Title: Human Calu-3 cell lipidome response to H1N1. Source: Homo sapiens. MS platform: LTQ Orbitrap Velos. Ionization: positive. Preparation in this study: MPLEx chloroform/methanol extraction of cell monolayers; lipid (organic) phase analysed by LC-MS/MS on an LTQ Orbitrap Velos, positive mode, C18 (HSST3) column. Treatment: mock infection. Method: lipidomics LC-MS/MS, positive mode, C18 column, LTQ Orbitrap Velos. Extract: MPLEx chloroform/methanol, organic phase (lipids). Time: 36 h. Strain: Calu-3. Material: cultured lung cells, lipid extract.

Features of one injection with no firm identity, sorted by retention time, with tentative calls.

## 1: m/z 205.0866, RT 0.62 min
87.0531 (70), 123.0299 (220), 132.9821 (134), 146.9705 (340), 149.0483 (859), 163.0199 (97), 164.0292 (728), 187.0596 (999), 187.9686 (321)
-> Best ion formula, uncertain: C12H13O3+. A better scan would help confirm this. Much of the strong signal is not assigned to this ion.

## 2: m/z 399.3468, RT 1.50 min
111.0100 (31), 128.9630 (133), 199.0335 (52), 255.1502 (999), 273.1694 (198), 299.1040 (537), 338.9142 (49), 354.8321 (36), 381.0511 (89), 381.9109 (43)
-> Best ion formula, uncertain: C24H47O4+. A better scan would help confirm this. Much of the strong signal is not assigned to this ion.

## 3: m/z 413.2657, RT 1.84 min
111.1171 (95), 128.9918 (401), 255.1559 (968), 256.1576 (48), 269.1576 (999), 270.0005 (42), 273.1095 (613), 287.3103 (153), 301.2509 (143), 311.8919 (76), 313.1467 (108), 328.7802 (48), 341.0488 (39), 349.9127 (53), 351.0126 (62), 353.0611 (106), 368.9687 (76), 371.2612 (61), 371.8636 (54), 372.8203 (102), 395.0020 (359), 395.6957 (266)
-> Composition C24H38NaO4+; not identified further. A better scan would help confirm this.

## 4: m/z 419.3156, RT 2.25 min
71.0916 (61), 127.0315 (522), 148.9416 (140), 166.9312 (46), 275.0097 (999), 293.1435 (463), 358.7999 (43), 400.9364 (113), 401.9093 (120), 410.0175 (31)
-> Composition C26H43O4+; not identified further. A better scan would help confirm this. Much of the strong signal is not assigned to this ion.

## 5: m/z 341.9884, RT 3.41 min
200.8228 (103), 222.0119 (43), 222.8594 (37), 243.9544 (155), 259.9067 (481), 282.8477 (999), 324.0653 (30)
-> Reads as inorganic or metal-containing ion.

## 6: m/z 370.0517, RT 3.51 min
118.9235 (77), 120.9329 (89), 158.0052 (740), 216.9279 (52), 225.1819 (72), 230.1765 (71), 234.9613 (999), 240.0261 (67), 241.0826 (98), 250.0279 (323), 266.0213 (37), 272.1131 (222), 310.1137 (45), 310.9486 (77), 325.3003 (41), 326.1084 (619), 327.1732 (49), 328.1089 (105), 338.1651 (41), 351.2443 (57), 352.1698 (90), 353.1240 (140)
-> Composition C10H14N5NaO7P+; not identified further. A better scan would help confirm this.

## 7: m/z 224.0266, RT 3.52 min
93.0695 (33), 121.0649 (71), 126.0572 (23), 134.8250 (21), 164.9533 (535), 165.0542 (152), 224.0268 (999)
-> Precursor loses C3H9N to 164.9533.

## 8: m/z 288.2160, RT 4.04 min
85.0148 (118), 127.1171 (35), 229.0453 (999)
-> Best ion formula, uncertain: C15H30NO4+. A better scan would help confirm this. Much of the strong signal is not assigned to this ion.

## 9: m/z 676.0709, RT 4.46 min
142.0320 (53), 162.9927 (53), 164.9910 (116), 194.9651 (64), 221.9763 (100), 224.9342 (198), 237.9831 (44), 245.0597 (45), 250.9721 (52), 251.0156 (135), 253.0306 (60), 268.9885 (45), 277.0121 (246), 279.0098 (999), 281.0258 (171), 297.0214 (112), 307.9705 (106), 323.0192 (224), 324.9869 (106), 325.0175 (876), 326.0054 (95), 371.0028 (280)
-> No annotation.

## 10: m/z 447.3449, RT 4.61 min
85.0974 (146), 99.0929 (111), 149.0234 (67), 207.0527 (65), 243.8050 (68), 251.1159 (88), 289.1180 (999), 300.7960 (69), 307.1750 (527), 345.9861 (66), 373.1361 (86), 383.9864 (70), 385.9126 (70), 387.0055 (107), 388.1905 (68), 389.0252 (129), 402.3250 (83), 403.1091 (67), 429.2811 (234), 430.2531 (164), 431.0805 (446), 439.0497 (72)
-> Best ion formula, uncertain: C28H47O4+. A better scan would help confirm this. Much of the strong signal is not assigned to this ion.

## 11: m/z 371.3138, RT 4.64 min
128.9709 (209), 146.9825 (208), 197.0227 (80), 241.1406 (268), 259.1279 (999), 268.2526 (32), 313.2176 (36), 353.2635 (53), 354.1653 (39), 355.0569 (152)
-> Best ion formula, uncertain: C22H43O4+. A better scan would help confirm this. Much of the strong signal is not assigned to this ion.

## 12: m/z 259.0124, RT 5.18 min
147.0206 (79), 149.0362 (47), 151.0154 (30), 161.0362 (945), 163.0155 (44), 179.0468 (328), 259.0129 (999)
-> Reads as metal adduct ion.

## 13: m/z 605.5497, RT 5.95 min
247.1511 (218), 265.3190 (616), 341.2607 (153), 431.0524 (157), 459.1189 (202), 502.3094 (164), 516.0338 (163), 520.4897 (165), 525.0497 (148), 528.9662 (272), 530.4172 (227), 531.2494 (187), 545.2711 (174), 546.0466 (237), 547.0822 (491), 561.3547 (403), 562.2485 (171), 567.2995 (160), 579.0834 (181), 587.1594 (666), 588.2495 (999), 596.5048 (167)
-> Composition C39H73O4+; not identified further. A better scan would help confirm this.

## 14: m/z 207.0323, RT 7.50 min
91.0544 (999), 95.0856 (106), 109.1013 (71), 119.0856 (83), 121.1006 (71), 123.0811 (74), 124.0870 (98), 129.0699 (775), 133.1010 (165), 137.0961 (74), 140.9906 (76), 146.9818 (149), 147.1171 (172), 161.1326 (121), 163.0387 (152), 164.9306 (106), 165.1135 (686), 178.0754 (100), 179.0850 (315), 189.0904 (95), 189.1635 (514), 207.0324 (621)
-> Low-mass fragments fit 91.0544 C7H7+. Often a marker: 91.0544 (benzyl or tropylium); isomers are possible.

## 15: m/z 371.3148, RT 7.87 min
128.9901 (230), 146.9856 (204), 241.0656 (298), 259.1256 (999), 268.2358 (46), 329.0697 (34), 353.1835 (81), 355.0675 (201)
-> Composition C22H43O4+; not identified further. A better scan would help confirm this. Much of the strong signal is not assigned to this ion.

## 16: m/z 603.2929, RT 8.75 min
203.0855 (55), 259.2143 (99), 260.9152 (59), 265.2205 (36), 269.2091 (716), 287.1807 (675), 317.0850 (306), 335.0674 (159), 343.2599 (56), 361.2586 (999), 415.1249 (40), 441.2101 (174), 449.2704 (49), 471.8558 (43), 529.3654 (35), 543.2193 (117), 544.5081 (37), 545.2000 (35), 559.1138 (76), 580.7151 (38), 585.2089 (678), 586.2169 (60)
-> Best ion formula, uncertain: C29H48O11P+. A better scan would help confirm this.

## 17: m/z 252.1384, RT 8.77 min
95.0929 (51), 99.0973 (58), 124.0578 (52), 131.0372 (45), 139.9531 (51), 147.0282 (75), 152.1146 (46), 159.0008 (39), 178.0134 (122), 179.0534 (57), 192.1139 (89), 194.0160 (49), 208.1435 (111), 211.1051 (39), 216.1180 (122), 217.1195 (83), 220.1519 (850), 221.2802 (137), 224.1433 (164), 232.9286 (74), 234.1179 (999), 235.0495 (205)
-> Composition C17H18NO+; not identified further. A better scan would help confirm this. Much of the strong signal is not assigned to this ion.

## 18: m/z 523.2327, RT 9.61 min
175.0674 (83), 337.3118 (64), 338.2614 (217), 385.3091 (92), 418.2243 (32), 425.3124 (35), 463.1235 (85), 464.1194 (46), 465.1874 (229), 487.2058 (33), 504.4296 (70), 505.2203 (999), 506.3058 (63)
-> Best ion formula, uncertain: C30H35O8+.
Peaks: m/z 505.2203 C30H33O7+ loss of H2O

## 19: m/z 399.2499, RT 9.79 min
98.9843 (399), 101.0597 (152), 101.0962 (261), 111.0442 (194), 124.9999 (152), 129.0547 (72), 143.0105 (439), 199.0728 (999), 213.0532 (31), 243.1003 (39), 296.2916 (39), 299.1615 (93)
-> [M+H]+ of C18H39O7P; probably Tri(butoxyethyl)phosphate, CCCCOCCOP(=O)(OCCOCCCC)OCCOCCCC or a near isomer. Class: Organic phosphoric acids and derivatives.
Peaks: m/z 98.9843 H4O4P+ | m/z 101.0597 C5H9O2+ | m/z 101.0962 C6H13O+ | m/z 111.0442 C6H7O2+ | m/z 124.9999 C2H6O4P+ | m/z 129.0547 C6H9O3+ | m/z 143.0105 C2H8O5P+ | m/z 199.0728 C6H16O5P+ | m/z 299.1615 C12H28O6P+
Ranked candidates for C18H39O7P [M+H]+: Tri(butoxyethyl)phosphate, CCCCOCCOP(=O)(OCCOCCCC)OCCOCCCC, p=44% | not listed, p=56%

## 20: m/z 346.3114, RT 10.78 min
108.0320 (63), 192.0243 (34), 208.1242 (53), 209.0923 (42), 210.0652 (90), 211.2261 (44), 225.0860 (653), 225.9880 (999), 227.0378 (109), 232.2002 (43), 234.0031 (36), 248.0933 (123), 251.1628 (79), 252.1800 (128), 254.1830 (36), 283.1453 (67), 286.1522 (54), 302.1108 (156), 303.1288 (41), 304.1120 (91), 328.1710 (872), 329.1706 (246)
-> Composition C23H40NO+; not identified further. A better scan would help confirm this.

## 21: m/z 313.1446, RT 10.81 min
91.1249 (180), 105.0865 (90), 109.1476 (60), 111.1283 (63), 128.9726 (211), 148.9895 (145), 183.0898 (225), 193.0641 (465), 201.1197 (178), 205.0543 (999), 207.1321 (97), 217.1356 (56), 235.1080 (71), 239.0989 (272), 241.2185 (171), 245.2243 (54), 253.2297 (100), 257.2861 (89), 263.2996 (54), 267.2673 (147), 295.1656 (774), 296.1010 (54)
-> Composition C19H21O4+; not identified further. A better scan would help confirm this. Much of the strong signal is not assigned to this ion.

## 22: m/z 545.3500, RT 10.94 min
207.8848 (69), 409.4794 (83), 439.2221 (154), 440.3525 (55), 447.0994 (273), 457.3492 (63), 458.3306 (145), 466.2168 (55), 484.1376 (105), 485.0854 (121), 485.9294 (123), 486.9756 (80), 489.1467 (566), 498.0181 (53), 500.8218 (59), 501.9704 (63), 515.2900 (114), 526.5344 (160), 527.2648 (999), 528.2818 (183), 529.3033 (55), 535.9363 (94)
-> Best ion formula, uncertain: C31H50N2O4P+. This ion alone may not settle the call. Much of the strong signal is not assigned to this ion.
